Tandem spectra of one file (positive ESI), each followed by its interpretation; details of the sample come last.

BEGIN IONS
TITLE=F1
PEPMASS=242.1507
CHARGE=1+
84.045 354 C4H6NO+ (C7H14N2O2 lost)
86.097 839 C5H12N+ (C6H8N2O3 lost)
129.066 216 C5H9N2O2+ (C6H11NO lost)
141.066 105 C6H9N2O2+ (C5H11NO lost)
197.129 999 C10H17N2O2+ (CH3NO lost)
225.124 909 C11H17N2O3+ (NH3 lost)
225.160 21
242.150 43 C11H20N3O3+ precursor
END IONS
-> [M+H]+ of C11H19N3O3; a weak lead is CC(C)CC1NC(=O)C(CCC(N)=O)NC1=O or something close to it. Class: Carboxylic acids and derivatives. Elutes at 63 s.
Possible structures for C11H19N3O3 [M+H]+ (probability): CC(C)CC1NC(=O)C(CCC(N)=O)NC1=O, p=0.64; 3-(5-butan-2-yl-3,6-dioxopiperazin-2-yl)propanamide, CCC(C)C1NC(=O)C(CCC(N)=O)NC1=O (in silico), p=0.03; other, p=0.33

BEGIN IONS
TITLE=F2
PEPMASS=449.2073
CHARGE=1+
104.053 999 C4H10NS+
116.071 527 C5H10NO2+
130.087 165 C6H12NO2+
141.065 102 C6H9N2O2+
157.098 94 C7H13N2O2+
175.108 135 C7H15N2O3+
185.092 475 C8H13N2O3+
203.103 193 C8H15N2O4+
247.111 346 C10H19N2O3S+
316.133 285 C13H22N3O4S+ (C5H11NO3 lost)
END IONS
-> [M+H]+ of C18H32N4O7S; a weak lead is CSCCC(NC(=O)C(NC(=O)C(N)C(C)O)C(C)O)C(=O)N1CCCC1C(=O)O or something close to it. Class: Carboxylic acids and derivatives. Elutes at 93 s.
Possible structures for C18H32N4O7S [M+H]+ (probability): CSCCC(NC(=O)C(NC(=O)C(N)C(C)O)C(C)O)C(=O)N1CCCC1C(=O)O, p=0.55; other, p=0.45

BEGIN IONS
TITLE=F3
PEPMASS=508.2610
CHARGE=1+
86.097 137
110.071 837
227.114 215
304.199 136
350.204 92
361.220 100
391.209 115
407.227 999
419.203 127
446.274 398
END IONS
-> Low-mass fragments fit 110.071 C5H8N3+, 86.097 C5H12N+. Often a marker: 110.071 (histidine immonium); isomers are possible. Elutes at 104 s.

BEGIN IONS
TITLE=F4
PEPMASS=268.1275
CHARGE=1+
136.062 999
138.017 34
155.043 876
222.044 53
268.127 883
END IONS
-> C10H19N3NaO4+; most likely C10H19N3O4 as [M+Na]+. No structure assigned. Elutes at 37 s.

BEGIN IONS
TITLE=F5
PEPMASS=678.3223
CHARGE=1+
147.077 467 C5H11N2O3+
235.082 768
244.129 999 C10H18N3O4+
304.104 814
322.115 569
389.193 148
407.204 190
417.187 354
435.198 429
678.321 350 C29H44N9O10+ precursor
END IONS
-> Ion formula probably C29H44N9O10+. Elutes at 91 s.

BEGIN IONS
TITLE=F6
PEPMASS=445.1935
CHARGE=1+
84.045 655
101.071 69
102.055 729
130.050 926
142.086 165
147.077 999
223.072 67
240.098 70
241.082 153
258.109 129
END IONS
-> Reads as magnesium adduct ion (MgC16H36NO9Cl+). Elutes at 102 s.

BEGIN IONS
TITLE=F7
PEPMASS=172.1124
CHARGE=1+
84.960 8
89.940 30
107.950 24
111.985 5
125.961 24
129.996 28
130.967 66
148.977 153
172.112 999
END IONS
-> Reads as inorganic or metal-containing ion. Elutes at 90 s.

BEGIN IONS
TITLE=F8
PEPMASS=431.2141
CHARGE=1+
84.095 24
86.097 999 C5H12N+
102.055 49 C4H8NO2+
120.066 167 C4H10NO3+
129.102 37
215.139 82 C10H19N2O3+
229.155 27
233.150 38
333.653 26
413.203 118 C18H29N4O7+ (H2O lost)
END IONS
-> Ion formula probably C18H31N4O8+. Elutes at 103 s.

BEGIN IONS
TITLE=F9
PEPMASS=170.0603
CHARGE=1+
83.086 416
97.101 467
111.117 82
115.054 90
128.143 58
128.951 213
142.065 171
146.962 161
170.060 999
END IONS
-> Ion formula probably C11H8NO+. Elutes at 66 s.

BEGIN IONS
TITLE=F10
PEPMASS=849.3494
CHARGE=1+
86.097 449 C5H12N+
203.103 382 C8H15N2O4+
227.067 225
231.098 348 C9H15N2O5+
242.150 240 C11H20N3O3+
244.093 358 C9H14N3O5+
245.077 999
262.104 295
346.125 390
588.256 237
END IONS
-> C33H53N8O18+; most likely C33H52N8O18 as [M+H]+. No structure assigned. This scan alone may not settle the call. Elutes at 94 s.

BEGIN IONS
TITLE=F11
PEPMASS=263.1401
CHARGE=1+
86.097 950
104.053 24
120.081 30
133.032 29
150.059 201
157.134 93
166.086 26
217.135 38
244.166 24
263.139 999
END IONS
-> Low-mass fragments fit 157.134 C8H17N2O+, 86.097 C5H12N+. Often a marker: 86.097 (leucine or isoleucine immonium); isomers are possible. Tentative formulas, best first: C14H19N2O3+, score 0.88. Elutes at 85 s.

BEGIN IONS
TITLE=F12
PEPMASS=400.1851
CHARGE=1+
84.081 17
136.077 14
138.053 252 C5H9NNaO2+
140.068 15
158.058 68 C8H9NNaO+
204.063 114 C9H11NNaO3+ (C10H16N2O2 lost)
229.155 15
303.132 579 C14H20N2NaO4+ (C5H7NO lost)
303.167 22
400.185 999 C19H27N3NaO5+ precursor
END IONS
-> [M+Na]+ of C19H27N3O5; a weak lead is Tyr-Val-Pro, CC(C)C(NC(=O)C(N)Cc1ccc(O)cc1)C(=O)N1CCCC1C(=O)O or something close to it. Class: Carboxylic acids and derivatives. Elutes at 92 s.
Possible structures for C19H27N3O5 [M+Na]+ (probability): Tyr-Val-Pro, CC(C)C(NC(=O)C(N)Cc1ccc(O)cc1)C(=O)N1CCCC1C(=O)O, p=0.19; Val-Tyr-Pro, CC(C)C(N)C(=O)NC(Cc1ccc(O)cc1)C(=O)N1CCCC1C(=O)O, p=0.12; other, p=0.69

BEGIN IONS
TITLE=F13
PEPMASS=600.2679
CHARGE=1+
282.106 56
308.158 73
326.131 41
335.133 85
361.150 39
379.159 338
423.186 246 C17H28N4NaO7+ (C7H15NO2S lost)
492.243 220 C21H35N5NaO7+ (C3H8O2S lost)
536.270 999 C23H39N5NaO8+ (CH4OS lost)
600.268 762 C24H43N5NaO9S+ precursor
END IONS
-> C24H43N5NaO9S+; most likely C24H43N5O9S as [M+Na]+. No structure assigned. Another ion of the same compound would help confirm this. Elutes at 102 s.

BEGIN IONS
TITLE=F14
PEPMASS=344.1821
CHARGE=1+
84.045 33
102.055 152 C4H8NO2+
116.071 999 C5H10NO2+
173.128 30
181.097 22
183.113 43 C9H15N2O2+ (C6H11NO4 lost)
201.124 508 C9H17N2O3+ (C6H9NO3 lost)
209.093 22
227.103 120 C10H15N2O4+ (C5H11NO2 lost)
229.119 368 C10H17N2O4+ (C5H9NO2 lost)
END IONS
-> [M+H]+ of C15H25N3O6; a weak lead is Val-Glu-Pro, CC(C)C(N)C(=O)NC(CCC(=O)O)C(=O)N1CCCC1C(=O)O or something close to it. Class: Carboxylic acids and derivatives. Elutes at 33 s.
Possible structures for C15H25N3O6 [M+H]+ (probability): Val-Glu-Pro, CC(C)C(N)C(=O)NC(CCC(=O)O)C(=O)N1CCCC1C(=O)O, p=0.65; Glu-Val-Pro, CC(C)C(NC(=O)C(N)CCC(=O)O)C(=O)N1CCCC1C(=O)O, p=0.07; other, p=0.28

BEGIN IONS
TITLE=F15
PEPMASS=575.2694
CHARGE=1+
84.045 277 C4H6NO+
86.096 209 C5H12N+
129.066 359 C5H9N2O2+
133.061 999 C4H9N2O3+
197.129 132 C10H17N2O2+
198.088 245 C8H12N3O3+
215.140 117 C10H19N2O3+
244.093 950 C9H14N3O5+
373.136 516 C14H21N4O8+
486.219 308 C20H32N5O9+ (C3H7NO2 lost)
END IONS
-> C23H39N6O11+; most likely C23H38N6O11 as [M+H]+. No structure assigned. This scan alone may not settle the call. Elutes at 70 s.

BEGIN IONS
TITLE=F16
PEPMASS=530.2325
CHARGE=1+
110.071 20 C5H8N3+
178.059 59 C6H9N3NaO2+
209.054 123 C7H10N2NaO4+
276.131 43
303.143 15
322.138 400
413.192 183
441.186 312 C19H26N6NaO5+ (C3H7NO2 lost)
459.197 187
530.234 999 C22H33N7NaO7+ precursor
END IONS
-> C22H33N7NaO7+; most likely C22H33N7O7 as [M+Na]+. No structure assigned. Another ion of the same compound would help confirm this. Elutes at 99 s.

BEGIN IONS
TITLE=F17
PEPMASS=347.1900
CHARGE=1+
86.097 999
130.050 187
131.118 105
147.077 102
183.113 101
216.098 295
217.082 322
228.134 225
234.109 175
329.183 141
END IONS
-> Low-mass fragments fit 147.077 C5H11N2O3+, 131.118 C6H15N2O+, 130.050 C5H8NO3+, 86.097 C5H12N+. Often a marker: 86.097 (leucine or isoleucine immonium); isomers are possible. Elutes at 32 s.

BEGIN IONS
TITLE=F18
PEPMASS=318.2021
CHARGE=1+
86.097 999 C5H12N+
116.071 44 C5H10NO2+
143.118 27
185.165 823 C10H21N2O+ (C4H7NO4 lost)
201.124 111 C9H17N2O3+ (C5H11NO2 lost)
205.082 39
213.160 309 C11H21N2O2+ (C3H7NO3 lost)
219.134 109 C9H19N2O4+ (C5H9NO lost)
229.118 46 C10H17N2O4+ (C4H11NO lost)
300.191 35
END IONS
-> [M+H]+ of C14H27N3O5; a weak lead is Ile-Ser-Val, CCC(C)C(N)C(=O)NC(CO)C(=O)NC(C(=O)O)C(C)C or something close to it. Elutes at 33 s.

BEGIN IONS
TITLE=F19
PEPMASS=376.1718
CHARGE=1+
84.045 330 C4H6NO+
86.097 999 C5H12N+
102.055 283 C4H8NO2+
132.102 802 C6H14NO2+
181.061 333 C8H9N2O3+ (C7H17NO5 lost)
182.045 135 C8H8NO4+ (C7H18N2O4 lost)
199.071 266 C8H11N2O4+ (C7H15NO4 lost)
217.082 378 C8H13N2O5+ (C7H13NO3 lost)
227.066 190 C9H11N2O5+ (C6H15NO3 lost)
245.077 304 C9H13N2O6+ (C6H13NO2 lost)
END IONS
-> [M+H]+ of C15H25N3O8; a weak lead is Glu-Asp-Ile, CCC(C)C(NC(=O)C(CC(=O)O)NC(=O)C(N)CCC(=O)O)C(=O)O or something close to it. Elutes at 58 s.
Possible structures for C15H25N3O8 [M+H]+ (probability): Glu-Asp-Ile, CCC(C)C(NC(=O)C(CC(=O)O)NC(=O)C(N)CCC(=O)O)C(=O)O, p=0.28; Glu-Asp-Leu, CC(C)CC(NC(=O)C(CC(=O)O)NC(=O)C(N)CCC(=O)O)C(=O)O, p=0.05; other, p=0.67

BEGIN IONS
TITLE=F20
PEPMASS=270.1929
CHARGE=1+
86.097 17
98.060 57 C5H8NO+ (C7H16N4O lost)
166.123 33 C10H16NO+ (C2H8N4O lost)
182.165 30
183.113 20
183.150 271 C10H19N2O+ (C2H5N3O lost)
210.160 36 C11H20N3O+ (CH4N2O lost)
211.145 787 C11H19N2O2+ (CH5N3 lost)
253.167 125 C12H21N4O2+ (NH3 lost)
270.193 999 C12H24N5O2+ precursor
END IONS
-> [M+H]+ of C12H23N5O2; a weak lead is cyclo(L-Leu-Arg), CC(C)CC1NC(=O)C(CCCNC(=N)N)NC1=O or something close to it. Class: Carboxylic acids and derivatives. Elutes at 50 s.
Possible structures for C12H23N5O2 [M+H]+ (probability): cyclo(L-Leu-Arg), CC(C)CC1NC(=O)C(CCCNC(=N)N)NC1=O, p=0.36; CCC(C)C1NC(=O)C(CCCNC(=N)N)NC1=O (in silico), p=0.08; other, p=0.56

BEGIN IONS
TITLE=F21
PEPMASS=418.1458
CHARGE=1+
84.045 514 C4H6NO+
86.096 57 C5H12N+
102.055 999 C4H8NO2+
114.055 89 C5H8NO2+
129.102 72 C6H13N2O+
130.050 500 C5H8NO3+
148.061 543 C5H10NO4+
241.082 134 C10H13N2O5+ (C6H11NO5 lost)
259.093 79 C10H15N2O6+ (C6H9NO4 lost)
271.093 32
END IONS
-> C16H24N3O10+; most likely C16H23N3O10 as [M+H]+. No structure assigned. Elutes at 35 s.

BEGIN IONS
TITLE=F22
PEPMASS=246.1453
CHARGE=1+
86.097 491 C5H12N+ (C5H8N2O4 lost)
87.055 413 C3H7N2O+ (C7H13NO3 lost)
110.024 206 C5H4NO2+ (C5H16N2O2 lost)
132.102 195 C6H14NO2+ (C4H6N2O2 lost)
141.102 658 C7H13N2O+ (C3H7NO3 lost)
166.086 941 C9H12NO2+ (CH8N2O2 lost)
187.108 555 C8H15N2O3+ (C2H5NO lost)
200.140 311 C9H18N3O2+ (CH2O2 lost)
212.092 999
229.118 451 C10H17N2O4+ (NH3 lost)
END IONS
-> C10H20N3O4+; most likely C10H19N3O4 as [M+H]+. No structure assigned. Class: Carboxylic acids and derivatives. Elutes at 33 s.
Possible structures for C10H19N3O4 [M+H]+ (probability): Asparaginyl-Isoleucine, CCC(C)C(NC(=O)C(N)CC(N)=O)C(=O)O, p=0.18; Asn-Leu, CC(C)CC(NC(=O)C(N)CC(N)=O)C(=O)O, p=0.04; other, p=0.78

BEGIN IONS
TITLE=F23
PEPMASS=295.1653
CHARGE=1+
86.097 999 C5H12N+
136.076 121 C8H10NO+ (C7H13NO3 lost)
165.055 63 C9H9O3+ (C6H14N2O lost)
182.081 157 C9H12NO3+ (C6H11NO lost)
295.166 64 C15H23N2O4+ precursor
END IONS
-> [M+H]+ of C15H22N2O4; a weak lead is H-Leu-Tyr-OH, CC(C)CC(N)C(=O)NC(Cc1ccc(O)cc1)C(=O)O or something close to it. Class: Carboxylic acids and derivatives. Elutes at 85 s.
Possible structures for C15H22N2O4 [M+H]+ (probability): H-Leu-Tyr-OH, CC(C)CC(N)C(=O)NC(Cc1ccc(O)cc1)C(=O)O, p=0.65; Ile-Tyr, CCC(C)C(N)C(=O)NC(Cc1ccc(O)cc1)C(=O)O, p=0.11; other, p=0.24

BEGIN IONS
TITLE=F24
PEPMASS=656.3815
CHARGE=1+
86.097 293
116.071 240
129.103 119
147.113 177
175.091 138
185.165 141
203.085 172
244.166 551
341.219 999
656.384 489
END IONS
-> Low-mass fragments fit 147.113 C6H15N2O2+, 129.103 C6H13N2O+, 116.071 C5H10NO2+, 86.097 C5H12N+. Often a marker: 86.097 (leucine or isoleucine immonium); isomers are possible. Elutes at 99 s.

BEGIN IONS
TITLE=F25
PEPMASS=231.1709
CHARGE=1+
84.045 39
84.959 24
86.097 999 C5H12N+ (C6H11NO3 lost)
118.075 22
120.081 67 C8H10N+ (C3H13NO3 lost)
132.102 699 C6H14NO2+ (C5H9NO lost)
160.114 20
185.165 208 C10H21N2O+ (CH2O2 lost)
231.171 665 C11H23N2O3+ precursor
END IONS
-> C11H23N2O3+; most likely C11H22N2O3 as [M+H]+. No structure assigned. Class: Carboxylic acids and derivatives. Elutes at 71 s.
Possible structures for C11H22N2O3 [M+H]+ (probability): Valylleucine, CC(C)CC(NC(=O)C(N)C(C)C)C(=O)O, p=0.25; ValylIsoleucine, CCC(C)C(NC(=O)C(N)C(C)C)C(=O)O, p=0.11; Leucylvaline, CC(C)CC(N)C(=O)NC(C(=O)O)C(C)C, p=0.04; other, p=0.60

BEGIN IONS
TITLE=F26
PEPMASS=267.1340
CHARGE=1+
103.937 21
120.081 658 C8H10N+ (C5H9NO4 lost)
130.065 38
166.087 999 C9H12NO2+ (C4H7NO2 lost)
171.018 24
221.129 150 C12H17N2O2+ (CH2O2 lost)
249.123 38
267.133 204 C13H19N2O4+ precursor
END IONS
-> Likely H-Thr-Phe-OH, CC(O)C(N)C(=O)NC(Cc1ccccc1)C(=O)O or a close isomer (C13H18N2O4, [M+H]+). Class: Carboxylic acids and derivatives. Elutes at 69 s.
Possible structures for C13H18N2O4 [M+H]+ (probability): H-Thr-Phe-OH, CC(O)C(N)C(=O)NC(Cc1ccccc1)C(=O)O, p=0.85; other, p=0.15

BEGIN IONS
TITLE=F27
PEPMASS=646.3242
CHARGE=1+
84.081 252 C5H10N+
104.053 439 C4H10NS+
129.102 308 C6H13N2O+
147.113 298 C6H15N2O2+
173.092 222 C7H13N2O3+
201.087 487 C8H13N2O4+
226.156 202 C11H20N3O2+
244.166 908 C11H22N3O3+
314.117 191
646.324 999 C27H48N7O9S+ precursor
END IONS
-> Likely CSCCC(NC(=O)C(C)NC(=O)C(N)CCC(=O)O)C(=O)NC(C)C(=O)N1CCCC1C(=O)NC(CCCCN)C(=O)O or a close isomer (C27H47N7O9S, [M+H]+). Class: Polypeptides. Elutes at 32 s.
Possible structures for C27H47N7O9S [M+H]+ (probability): CSCCC(NC(=O)C(C)NC(=O)C(N)CCC(=O)O)C(=O)NC(C)C(=O)N1CCCC1C(=O)NC(CCCCN)C(=O)O, p=0.74; other, p=0.26

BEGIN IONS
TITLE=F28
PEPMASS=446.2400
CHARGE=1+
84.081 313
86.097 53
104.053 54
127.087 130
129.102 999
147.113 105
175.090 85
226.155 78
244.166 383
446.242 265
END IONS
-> Low-mass fragments fit 147.113 C6H15N2O2+, 86.097 C5H12N+, 84.081 C5H10N+. Often a marker: 84.081 (lysine or pipecolate immonium); isomers are possible. Elutes at 33 s.

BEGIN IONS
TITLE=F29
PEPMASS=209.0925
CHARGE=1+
84.045 454 C4H6NO+ (C6H7NO2 lost)
86.097 23
94.065 80 C6H8N+ (piece *c1ccccc1N)
125.071 29
146.060 31
181.097 999 C9H13N2O2+ (CO lost)
192.065 24
209.092 581 C10H13N2O3+ precursor
END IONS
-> [M+H]+ of C10H12N2O3, probably Kynurenine, Nc1ccccc1C(=O)CC(N)C(=O)O. Elutes at 36 s.
Possible structures for C10H12N2O3 [M+H]+ (probability): Kynurenine, Nc1ccccc1C(=O)CC(N)C(=O)O, p=0.83; other, p=0.17

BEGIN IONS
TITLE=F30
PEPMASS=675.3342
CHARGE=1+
86.097 46 C5H12N+
112.087 143 C5H10N3+
215.140 83 C10H19N2O3+
227.103 54
241.130 415 C10H17N4O3+
269.124 116
511.250 42
546.285 89
658.302 90 C27H44N7O12+ (NH3 lost)
675.333 999 C27H47N8O12+ precursor
END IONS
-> C27H47N8O12+; most likely C27H46N8O12 as [M+H]+. No structure assigned. Class: Polypeptides. Elutes at 35 s.
Possible structures for C27H46N8O12 [M+H]+ (probability): CCC(C)C(NC(=O)C(CCC(=O)O)NC(=O)C(N)CCCNC(=N)N)C(=O)NC(CCC(=O)O)C(=O)NC(CCC(=O)O)C(=O)O (in silico), p=0.09; CC(C)CC(NC(=O)C(CCC(=O)O)NC(=O)C(N)CCCN=C(N)N)C(=O)NC(CCC(=O)O)C(=O)NC(CCC(=O)O)C(=O)O, p=0.08; other, p=0.83

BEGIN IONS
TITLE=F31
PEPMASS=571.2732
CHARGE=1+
185.056 114 C7H9N2O4+
187.108 999 C8H15N2O3+
240.098 71 C10H14N3O4+
268.093 360 C11H14N3O5+
286.103 200 C11H16N3O6+
339.166 62
367.162 206
END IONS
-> C24H39N6O10+; most likely C24H38N6O10 as [M+H]+. No structure assigned. Elutes at 88 s.

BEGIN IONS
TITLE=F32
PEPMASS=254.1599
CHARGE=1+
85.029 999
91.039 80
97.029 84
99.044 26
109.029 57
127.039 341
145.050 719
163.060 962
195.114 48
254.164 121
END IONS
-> C10H24NO6+; most likely C10H20O6 as [M+NH4]+. No structure assigned. Much of the strong signal is not assigned to this ion. Elutes at 103 s.

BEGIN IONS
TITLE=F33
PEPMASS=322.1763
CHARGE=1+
84.960 48
120.081 999 C8H10N+
219.150 441 C13H19N2O+ (C3H5NO3 lost)
223.108 303 C11H15N2O3+ (C5H9NO lost)
225.121 50
247.144 122 C14H19N2O2+ (C2H5NO2 lost)
299.091 86
317.101 36
322.173 108 C16H24N3O4+ precursor
END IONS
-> Likely Val-Phe-Gly, CC(C)C(N)C(=O)NC(Cc1ccccc1)C(=O)NCC(=O)O or a close isomer (C16H23N3O4, [M+H]+). Class: Polypeptides. Elutes at 92 s.
Possible structures for C16H23N3O4 [M+H]+ (probability): Val-Phe-Gly, CC(C)C(N)C(=O)NC(Cc1ccccc1)C(=O)NCC(=O)O, p=0.77; other, p=0.23

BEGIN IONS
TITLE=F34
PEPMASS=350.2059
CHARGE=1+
86.097 18 C5H12N+
138.053 313 C5H9NNaO2+
140.068 25 C5H11NNaO2+
154.084 22 C6H13NNaO2+ (C10H16N2O2 lost)
156.077 11
164.068 31 C7H11NNaO2+ (C9H18N2O2 lost)
251.137 9
253.153 428 C11H22N2NaO3+ (C5H7NO lost)
350.206 999 C16H29N3NaO4+ precursor
END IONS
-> C16H29N3NaO4+; most likely C16H29N3O4 as [M+Na]+. No structure assigned. Class: Carboxylic acids and derivatives. Elutes at 103 s.
Possible structures for C16H29N3O4 [M+Na]+ (probability): Val-Leu-Pro, CC(C)CC(NC(=O)C(N)C(C)C)C(=O)N1CCCC1C(=O)O, p=0.22; Val-Ile-Pro, CCC(C)C(NC(=O)C(N)C(C)C)C(=O)N1CCCC1C(=O)O, p=0.14; other, p=0.64

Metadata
Instrument: Q Exactive
Study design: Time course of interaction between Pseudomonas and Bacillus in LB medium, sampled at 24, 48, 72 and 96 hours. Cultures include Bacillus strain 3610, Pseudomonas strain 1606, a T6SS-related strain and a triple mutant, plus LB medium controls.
Medium: LB
Run type: medium control
Dataset: Pseud Bac timecourse
MassIVE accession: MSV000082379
